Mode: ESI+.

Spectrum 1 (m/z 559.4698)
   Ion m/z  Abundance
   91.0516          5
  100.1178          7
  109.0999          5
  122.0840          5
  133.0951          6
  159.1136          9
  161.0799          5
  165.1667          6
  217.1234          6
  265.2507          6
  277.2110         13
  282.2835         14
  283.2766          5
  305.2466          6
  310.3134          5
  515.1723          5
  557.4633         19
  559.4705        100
The ion is C34H64NaO4+. This ion alone may not settle the call. Retention time: 8.3 min.

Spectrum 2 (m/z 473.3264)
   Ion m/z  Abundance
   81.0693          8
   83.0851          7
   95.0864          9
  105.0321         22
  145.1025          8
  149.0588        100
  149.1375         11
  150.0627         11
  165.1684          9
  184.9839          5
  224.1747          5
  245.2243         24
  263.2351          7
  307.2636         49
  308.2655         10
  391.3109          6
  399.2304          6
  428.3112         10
Best ion formula, uncertain: C29H45O5+. This scan alone may not settle the call. Retention time: 8.2 min.

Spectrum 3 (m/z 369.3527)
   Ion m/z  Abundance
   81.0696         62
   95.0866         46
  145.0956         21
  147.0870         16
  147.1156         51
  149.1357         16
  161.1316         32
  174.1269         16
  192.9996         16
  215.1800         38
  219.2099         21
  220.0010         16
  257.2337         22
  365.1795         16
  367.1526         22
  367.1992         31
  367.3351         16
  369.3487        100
Small ions: 81.0696 C6H9+. No formula scored well. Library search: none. Retention time: 7.5 min.

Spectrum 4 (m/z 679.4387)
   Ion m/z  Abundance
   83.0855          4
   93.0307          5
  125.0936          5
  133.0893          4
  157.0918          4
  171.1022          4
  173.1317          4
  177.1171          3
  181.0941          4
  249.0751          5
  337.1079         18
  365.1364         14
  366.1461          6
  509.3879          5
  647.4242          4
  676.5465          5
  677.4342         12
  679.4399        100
Small ions: 171.1022 C9H15O3+, 83.0855 C6H11+. No formula scored well. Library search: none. Retention time: 7.7 min.

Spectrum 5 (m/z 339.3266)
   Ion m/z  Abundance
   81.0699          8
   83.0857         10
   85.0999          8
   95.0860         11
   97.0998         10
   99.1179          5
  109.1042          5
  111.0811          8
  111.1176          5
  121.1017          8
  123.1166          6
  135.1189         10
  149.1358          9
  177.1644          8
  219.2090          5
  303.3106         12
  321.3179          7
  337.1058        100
Likely formula C22H42O2 ([M+H]+, ion C22H43O2+). Much of the strong signal is not assigned to this ion. Retention time: 7.2 min.

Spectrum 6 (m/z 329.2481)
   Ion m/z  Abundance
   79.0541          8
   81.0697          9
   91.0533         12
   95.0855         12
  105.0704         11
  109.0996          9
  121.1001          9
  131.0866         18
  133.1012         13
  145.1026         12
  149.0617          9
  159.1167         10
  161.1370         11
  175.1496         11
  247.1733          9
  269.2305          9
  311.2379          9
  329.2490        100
The ion is C22H33O2+. This scan alone may not settle the call. Retention time: 6.7 min.

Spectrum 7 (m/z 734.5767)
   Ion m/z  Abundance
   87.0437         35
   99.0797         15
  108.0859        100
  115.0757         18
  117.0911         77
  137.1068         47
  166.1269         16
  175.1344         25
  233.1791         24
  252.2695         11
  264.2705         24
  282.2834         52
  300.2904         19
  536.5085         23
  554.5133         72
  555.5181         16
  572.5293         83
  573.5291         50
Best ion formula, uncertain: C40H80NO10+. This scan alone may not settle the call. Retention time: 8.3 min.

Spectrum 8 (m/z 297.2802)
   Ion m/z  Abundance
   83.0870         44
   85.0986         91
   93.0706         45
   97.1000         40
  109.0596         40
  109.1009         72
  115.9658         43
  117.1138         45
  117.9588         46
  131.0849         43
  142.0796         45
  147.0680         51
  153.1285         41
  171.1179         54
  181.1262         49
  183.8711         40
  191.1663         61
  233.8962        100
Best ion formula, uncertain: C19H37O2+. Much of the strong signal is not assigned to this ion. Retention time: 7.7 min.

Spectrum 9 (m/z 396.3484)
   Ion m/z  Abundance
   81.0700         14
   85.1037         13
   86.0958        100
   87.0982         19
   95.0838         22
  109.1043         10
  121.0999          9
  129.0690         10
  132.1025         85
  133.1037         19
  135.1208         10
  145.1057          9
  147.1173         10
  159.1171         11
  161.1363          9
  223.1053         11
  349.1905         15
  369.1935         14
A weak lead: FA 18:1 amide of leucine, C24H45NO3, [M+H]+. Retention time: 7.3 min.
Peaks:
  81.0700 C6H9+
  86.0958 C5H12N+
  132.1025 C6H14NO2+
  147.1173 C11H15+
  159.1171 C12H15+

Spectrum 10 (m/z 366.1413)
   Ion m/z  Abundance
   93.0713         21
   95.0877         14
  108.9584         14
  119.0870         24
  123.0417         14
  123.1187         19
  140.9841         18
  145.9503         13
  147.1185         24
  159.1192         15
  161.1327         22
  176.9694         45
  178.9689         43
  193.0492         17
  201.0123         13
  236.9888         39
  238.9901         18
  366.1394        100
Small ions: 161.1327 C12H17+. No formula scored well. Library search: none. Retention time: 7.5 min.

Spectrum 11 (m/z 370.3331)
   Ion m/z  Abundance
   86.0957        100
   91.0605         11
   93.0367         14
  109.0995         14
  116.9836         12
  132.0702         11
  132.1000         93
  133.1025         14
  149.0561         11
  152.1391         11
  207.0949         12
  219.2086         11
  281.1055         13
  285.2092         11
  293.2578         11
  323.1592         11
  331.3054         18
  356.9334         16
The ion is C22H44NO3+. Much of the strong signal is not assigned to this ion. Retention time: 7.1 min.

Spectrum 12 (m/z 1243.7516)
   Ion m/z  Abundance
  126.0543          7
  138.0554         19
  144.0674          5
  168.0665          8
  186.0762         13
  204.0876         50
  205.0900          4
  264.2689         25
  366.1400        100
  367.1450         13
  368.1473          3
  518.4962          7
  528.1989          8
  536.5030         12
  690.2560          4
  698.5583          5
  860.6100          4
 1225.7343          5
Best ion formula, uncertain: C60H111N2O24+. This ion alone may not settle the call. Retention time: 7.7 min.
Peaks:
  126.0543 C6H8NO2+
  138.0554 C7H8NO2+
  168.0665 C8H10NO3+
  186.0762 C8H12NO4+
  204.0876 C8H14NO5+
  264.2689 C18H34N+
  366.1400 C14H24NO10+
  518.4962 C34H64NO2+

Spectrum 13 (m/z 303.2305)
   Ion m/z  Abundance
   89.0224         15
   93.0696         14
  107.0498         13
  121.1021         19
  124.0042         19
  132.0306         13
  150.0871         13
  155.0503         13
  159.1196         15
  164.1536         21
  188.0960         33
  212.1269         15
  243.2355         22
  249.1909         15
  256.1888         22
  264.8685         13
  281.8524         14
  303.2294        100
The ion is C18H32NaO2+. This ion alone may not settle the call. Much of the strong signal is not assigned to this ion. Retention time: 6.8 min.

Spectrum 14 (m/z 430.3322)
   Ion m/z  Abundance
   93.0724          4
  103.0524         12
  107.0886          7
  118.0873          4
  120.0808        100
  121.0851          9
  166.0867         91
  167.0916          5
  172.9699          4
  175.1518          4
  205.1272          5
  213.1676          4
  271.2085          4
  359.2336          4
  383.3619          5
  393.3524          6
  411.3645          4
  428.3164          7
The ion is C27H44NO3+. This scan alone may not settle the call. Retention time: 7.3 min.
Peaks:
  118.0873 C5H12NO2+
  120.0808 C8H10N+
  166.0867 C9H12NO2+

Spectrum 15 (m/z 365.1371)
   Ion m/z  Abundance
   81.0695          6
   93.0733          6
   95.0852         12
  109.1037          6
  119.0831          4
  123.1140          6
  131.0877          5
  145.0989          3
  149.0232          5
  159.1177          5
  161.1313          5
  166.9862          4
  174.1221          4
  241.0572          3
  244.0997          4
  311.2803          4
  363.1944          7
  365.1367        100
Best ion formula, uncertain: C20H22NaO5+. Retention time: 7.6 min.

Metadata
Organism or sample type: Homo sapiens
MS platform: maXis
Sample: extract: 90% ethanol; material: stool; treatment: antibiotic use: <1 week; cesarean delivery: No; clinical group: rotavirus vaccine non-responder
Project: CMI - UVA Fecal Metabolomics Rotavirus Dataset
Tags: CMI, GNPS, Fecal, Metabolomics
